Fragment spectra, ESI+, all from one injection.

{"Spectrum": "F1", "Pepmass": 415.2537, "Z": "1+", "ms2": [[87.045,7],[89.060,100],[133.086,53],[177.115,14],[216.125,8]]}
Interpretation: Tentatively Nonaethylene glycol, OCCOCCOCCOCCOCCOCCOCCOCCOCCO or a related isomer (C18H38O10, [M+H]+). This ion alone may not settle the call. Eluted at 2.1 min.
Fragment ions: 87.045 = C4H7O2+; 89.060 = C4H9O2+; 133.086 = C6H13O3+

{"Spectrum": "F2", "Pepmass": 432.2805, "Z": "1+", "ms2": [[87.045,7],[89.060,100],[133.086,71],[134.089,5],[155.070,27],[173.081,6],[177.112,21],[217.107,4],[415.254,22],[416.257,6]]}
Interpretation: [M+NH4]+ of C18H38O10, probably Nonaethylene glycol, OCCOCCOCCOCCOCCOCCOCCOCCOCCO. Class: Organooxygen compounds. Eluted at 2.1 min.
Possible structures for C18H38O10 [M+NH4]+ (probability): Nonaethylene glycol, OCCOCCOCCOCCOCCOCCOCCOCCOCCO: 86%; not listed: 14%
Fragment ions: 87.045 = C4H7O2+; 89.060 = C4H9O2+; 133.086 = C6H13O3+; 155.070 = C8H11O3+; 173.081 = C8H13O4+; 177.112 = C8H17O4+

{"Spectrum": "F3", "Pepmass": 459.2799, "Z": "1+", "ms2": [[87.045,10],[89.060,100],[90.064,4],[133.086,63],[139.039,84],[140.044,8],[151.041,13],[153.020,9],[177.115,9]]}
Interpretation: [M+H]+ of C20H42O11, probably decaethylene glycol, OCCOCCOCCOCCOCCOCCOCCOCCOCCOCCO. Class: Organooxygen compounds. Eluted at 2.2 min.
Possible structures for C20H42O11 [M+H]+ (probability): decaethylene glycol, OCCOCCOCCOCCOCCOCCOCCOCCOCCOCCO: 85%; not listed: 15%
Fragment ions: 87.045 = C4H7O2+; 89.060 = C4H9O2+; 133.086 = C6H13O3+; 139.039 = C7H7O3+

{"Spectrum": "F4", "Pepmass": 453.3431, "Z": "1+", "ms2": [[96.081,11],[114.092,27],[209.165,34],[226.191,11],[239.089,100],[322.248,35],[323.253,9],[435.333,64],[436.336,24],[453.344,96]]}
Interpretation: The ion is C24H45N4O4+. A better scan would help confirm this. Eluted at 2.4 min.

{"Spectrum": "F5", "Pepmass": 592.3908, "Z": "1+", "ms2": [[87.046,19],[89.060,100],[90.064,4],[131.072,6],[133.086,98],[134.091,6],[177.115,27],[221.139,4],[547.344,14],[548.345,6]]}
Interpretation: Ion formula probably C26H58NO13+. A better scan would help confirm this. Eluted at 2.4 min.
Fragment ions: 89.060 = C4H9O2+; 131.072 = C6H11O3+; 133.086 = C6H13O3+; 177.115 = C11H15NO+•; 221.139 = C10H21O5+

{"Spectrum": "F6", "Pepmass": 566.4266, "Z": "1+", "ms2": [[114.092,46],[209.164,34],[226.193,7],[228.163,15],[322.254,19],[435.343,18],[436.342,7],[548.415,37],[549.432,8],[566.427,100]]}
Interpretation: Unassigned. Eluted at 2.6 min.

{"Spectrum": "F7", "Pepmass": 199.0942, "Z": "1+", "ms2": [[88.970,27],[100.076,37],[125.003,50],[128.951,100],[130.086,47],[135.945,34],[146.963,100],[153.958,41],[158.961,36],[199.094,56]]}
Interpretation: No confident match or formula. Eluted at 2.6 min.

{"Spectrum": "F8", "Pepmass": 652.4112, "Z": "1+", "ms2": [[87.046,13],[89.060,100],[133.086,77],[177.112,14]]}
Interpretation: [M+NH4]+ of C28H58O15, probably HO-PEG14-OH, OCCOCCOCCOCCOCCOCCOCCOCCOCCOCCOCCOCCOCCOCCO. A better scan would help confirm this. Eluted at 2.6 min.
Possible structures for C28H58O15 [M+NH4]+ (probability): HO-PEG14-OH, OCCOCCOCCOCCOCCOCCOCCOCCOCCOCCOCCOCCOCCOCCO: 78%; not listed: 22%
Fragment ions: 89.060 = C4H9O2+; 133.086 = C6H13O3+; 177.112 = C8H17O4+

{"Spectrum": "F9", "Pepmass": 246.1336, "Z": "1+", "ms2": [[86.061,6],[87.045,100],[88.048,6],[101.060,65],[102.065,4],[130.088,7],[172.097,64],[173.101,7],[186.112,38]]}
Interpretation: Ion formula probably C11H20NO5+. This ion alone may not settle the call. Eluted at 2.6 min.
Fragment ions: 86.061 = C4H8NO+; 87.045 = C4H7O2+; 101.060 = C5H9O2+; 172.097 = C8H14NO3+ loss of C3H6O2; 186.112 = C9H16NO3+ loss of C2H4O2

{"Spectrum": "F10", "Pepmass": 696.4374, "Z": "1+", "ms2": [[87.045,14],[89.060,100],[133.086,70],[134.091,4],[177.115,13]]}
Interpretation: [M+NH4]+ of C30H62O16, probably HO-PEG15-OH, OCCOCCOCCOCCOCCOCCOCCOCCOCCOCCOCCOCCOCCOCCOCCO. Class: Organooxygen compounds. Eluted at 2.7 min.
Possible structures for C30H62O16 [M+NH4]+ (probability): HO-PEG15-OH, OCCOCCOCCOCCOCCOCCOCCOCCOCCOCCOCCOCCOCCOCCOCCO: 89%; not listed: 11%
Fragment ions: 87.045 = C4H7O2+; 89.060 = C4H9O2+; 133.086 = C6H13O3+

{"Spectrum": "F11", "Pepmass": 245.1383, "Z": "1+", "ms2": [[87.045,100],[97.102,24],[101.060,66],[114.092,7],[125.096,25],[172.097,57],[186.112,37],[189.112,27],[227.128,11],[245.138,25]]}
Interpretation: Ion formula probably C12H21O5+. This spectrum alone may not be enough to confirm it. Eluted at 2.7 min.
Fragment ions: 87.045 = C4H7O2+; 97.102 = C7H13+; 101.060 = C5H9O2+; 125.096 = C8H13O+; 245.138 = C12H21O5+ (precursor)

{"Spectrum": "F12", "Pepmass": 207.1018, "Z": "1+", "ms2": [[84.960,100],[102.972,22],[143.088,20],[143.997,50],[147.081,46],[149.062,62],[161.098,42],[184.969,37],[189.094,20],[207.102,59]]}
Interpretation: Ion formula probably C12H15O3+. Much of the strong signal is not assigned to this ion. Eluted at 2.7 min.

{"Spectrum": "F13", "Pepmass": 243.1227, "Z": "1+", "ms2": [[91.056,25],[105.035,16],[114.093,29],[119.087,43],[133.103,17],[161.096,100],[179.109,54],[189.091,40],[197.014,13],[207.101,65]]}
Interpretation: Neutral losses: 2 H2O to 207.101, 3 H2O to 189.091. Small ions: 133.103 C10H13+. Eluted at 2.8 min.

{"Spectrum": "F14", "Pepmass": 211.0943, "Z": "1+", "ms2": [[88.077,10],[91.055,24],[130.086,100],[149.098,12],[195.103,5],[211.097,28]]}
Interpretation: Not annotated. Eluted at 2.8 min.

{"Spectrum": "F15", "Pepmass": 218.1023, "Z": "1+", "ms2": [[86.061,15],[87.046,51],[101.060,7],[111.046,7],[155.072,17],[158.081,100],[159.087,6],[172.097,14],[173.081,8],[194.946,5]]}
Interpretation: Ion formula probably C9H16NO5+. This spectrum alone may not be enough to confirm it. Eluted at 2.8 min.
Fragment ions: 86.061 = C4H8NO+; 87.046 = C4H7O2+; 101.060 = C5H9O2+; 158.081 = C7H12NO3+ loss of C2H4O2; 172.097 = C8H14NO3+ loss of CH2O2; 173.081 = C8H13O4+ loss of CH3NO

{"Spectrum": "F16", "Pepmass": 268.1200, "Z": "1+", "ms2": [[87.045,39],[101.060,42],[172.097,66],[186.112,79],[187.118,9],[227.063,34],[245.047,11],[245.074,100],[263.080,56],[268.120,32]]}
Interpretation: Small ions: 101.060 C5H9O2+, 87.045 C4H7O2+. Eluted at 2.8 min.

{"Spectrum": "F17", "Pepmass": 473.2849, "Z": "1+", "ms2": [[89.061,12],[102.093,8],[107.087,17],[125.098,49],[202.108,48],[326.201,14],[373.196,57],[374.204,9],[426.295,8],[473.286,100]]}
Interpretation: Small ions: 102.093 C5H12NO+, 89.061 C4H9O2+. Eluted at 2.9 min.

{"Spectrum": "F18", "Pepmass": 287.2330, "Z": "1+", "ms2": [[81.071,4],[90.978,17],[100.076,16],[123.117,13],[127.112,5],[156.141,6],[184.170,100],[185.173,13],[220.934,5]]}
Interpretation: Small ions: 123.117 C9H15+, 100.076 C5H10NO+. Eluted at 2.9 min.

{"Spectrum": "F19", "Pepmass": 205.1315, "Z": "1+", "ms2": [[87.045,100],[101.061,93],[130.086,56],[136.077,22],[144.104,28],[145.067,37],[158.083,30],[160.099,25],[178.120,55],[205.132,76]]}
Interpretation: The ion is C10H18N2NaO+. A better scan would help confirm this. Much of the strong signal is not assigned to this ion. Eluted at 2.9 min.

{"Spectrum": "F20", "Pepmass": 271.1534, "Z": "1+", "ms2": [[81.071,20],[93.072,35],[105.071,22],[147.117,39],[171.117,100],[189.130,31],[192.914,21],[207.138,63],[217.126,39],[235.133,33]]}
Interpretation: Neutral losses: 2 H2O to 235.133, CH2O2 + H2O to 207.138. Eluted at 3.4 min.

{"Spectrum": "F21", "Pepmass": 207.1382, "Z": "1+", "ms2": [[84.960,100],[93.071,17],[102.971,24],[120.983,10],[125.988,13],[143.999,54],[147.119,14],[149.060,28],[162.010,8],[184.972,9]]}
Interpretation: The ion is C13H19O2+. A better scan would help confirm this. Much of the strong signal is not assigned to this ion. Eluted at 3.4 min.

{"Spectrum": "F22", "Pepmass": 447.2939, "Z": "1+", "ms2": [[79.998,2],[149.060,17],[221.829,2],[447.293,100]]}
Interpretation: Tentatively PPG (7), CC(O)COC(C)COC(C)COC(C)COC(C)COC(C)COC(C)CO (C21H44O8, [M+Na]+). This ion alone may not settle the call. Eluted at 3.6 min.
Fragment ions: 149.060 = C9H9O2+; 447.293 = C21H44NaO8+ (precursor)

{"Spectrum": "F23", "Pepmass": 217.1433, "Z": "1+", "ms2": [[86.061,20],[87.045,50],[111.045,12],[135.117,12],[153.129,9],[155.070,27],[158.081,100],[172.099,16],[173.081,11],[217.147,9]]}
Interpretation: Ion formula probably C11H21O4+. This spectrum alone may not be enough to confirm it. Much of the strong signal is not assigned to this ion. Eluted at 3.6 min.

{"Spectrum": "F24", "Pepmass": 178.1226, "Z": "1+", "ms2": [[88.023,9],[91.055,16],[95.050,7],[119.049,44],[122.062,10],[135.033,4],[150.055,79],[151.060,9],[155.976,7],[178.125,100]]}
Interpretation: Neutral losses: C3H9N to 119.049. Small ions: 91.055 C7H7+. Eluted at 3.6 min.

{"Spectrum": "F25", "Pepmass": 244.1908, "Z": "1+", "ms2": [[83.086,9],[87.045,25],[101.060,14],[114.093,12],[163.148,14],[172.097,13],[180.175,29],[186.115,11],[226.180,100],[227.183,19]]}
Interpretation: The ion is C13H26NO3+. A better scan would help confirm this. Eluted at 3.8 min.

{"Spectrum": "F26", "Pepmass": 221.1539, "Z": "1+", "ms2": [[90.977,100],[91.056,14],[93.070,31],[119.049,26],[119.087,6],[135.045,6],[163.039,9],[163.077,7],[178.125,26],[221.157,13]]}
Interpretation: Ion formula probably C14H21O2+. This spectrum alone may not be enough to confirm it. Much of the strong signal is not assigned to this ion. Eluted at 3.8 min.

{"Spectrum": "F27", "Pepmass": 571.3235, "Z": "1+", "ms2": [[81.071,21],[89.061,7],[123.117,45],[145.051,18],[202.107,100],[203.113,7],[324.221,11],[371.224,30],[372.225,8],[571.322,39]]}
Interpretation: Small ions: 123.117 C9H15+. Eluted at 4.0 min.

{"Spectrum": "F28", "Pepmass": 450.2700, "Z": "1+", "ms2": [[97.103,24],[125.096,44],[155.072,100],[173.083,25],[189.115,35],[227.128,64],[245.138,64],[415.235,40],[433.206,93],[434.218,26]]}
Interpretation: Neutral losses: H2O + NH3 to 415.235. Eluted at 4.0 min.

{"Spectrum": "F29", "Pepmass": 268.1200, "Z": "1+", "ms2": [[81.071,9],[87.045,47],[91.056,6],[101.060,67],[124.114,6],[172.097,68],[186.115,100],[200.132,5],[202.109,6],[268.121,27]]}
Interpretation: Ion formula probably C13H18NO5+. Eluted at 4.0 min.

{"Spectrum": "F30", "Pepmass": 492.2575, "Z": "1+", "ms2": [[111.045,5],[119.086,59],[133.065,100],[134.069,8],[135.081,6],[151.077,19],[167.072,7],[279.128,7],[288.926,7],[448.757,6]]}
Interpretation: Small ions: 167.072 C9H11O3+, 135.081 C9H11O+, 119.086 C9H11+, 111.045 C6H7O2+. Eluted at 4.2 min.

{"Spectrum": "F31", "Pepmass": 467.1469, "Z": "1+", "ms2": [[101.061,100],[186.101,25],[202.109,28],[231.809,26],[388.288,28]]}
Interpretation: Ion formula probably C24H28KO7+. This ion alone may not settle the call. Eluted at 4.4 min.

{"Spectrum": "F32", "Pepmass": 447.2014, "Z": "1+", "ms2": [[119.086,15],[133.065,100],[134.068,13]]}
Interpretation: Ion C24H31O8+, likely [M+H]+ of C24H30O8; structure open. Eluted at 4.4 min.
Fragment ions: 119.086 = C9H11+; 133.065 = C9H9O+

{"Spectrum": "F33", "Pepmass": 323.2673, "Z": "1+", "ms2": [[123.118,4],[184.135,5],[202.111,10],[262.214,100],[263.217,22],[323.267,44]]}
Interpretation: The ion is C17H36N2NaO2+. This ion alone may not settle the call. Eluted at 4.4 min.

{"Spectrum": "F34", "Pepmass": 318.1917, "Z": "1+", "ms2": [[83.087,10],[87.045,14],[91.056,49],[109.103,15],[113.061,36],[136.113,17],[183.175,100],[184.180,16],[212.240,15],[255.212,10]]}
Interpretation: Ion C15H28NO6+, likely [M+NH4]+ of C15H24O6; structure open. A better scan would help confirm this. Eluted at 4.5 min.
Possible structures for C15H24O6 [M+NH4]+ (probability): 2-[2-(2-prop-2-enoyloxypropoxy)propoxy]propyl prop-2-enoate, C=CC(=O)OCC(C)OCC(C)OCC(C)OC(=O)C=C: 8%; C=C(C)C(=O)OCCOCCCOCCOC(=O)C(=C)C: 4%; not listed: 88%
Fragment ions: 83.087 = C6H11+; 87.045 = C4H7O2+; 109.103 = C8H13+; 183.175 = C12H23O+

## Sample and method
Mass spectrometer: Q-Exactive
Method: Q-Exactive LC-MS/MS
Run type: blank
Title: 3D-Maize I
Tags: Maize, Metabolomics, LC-MS/MS
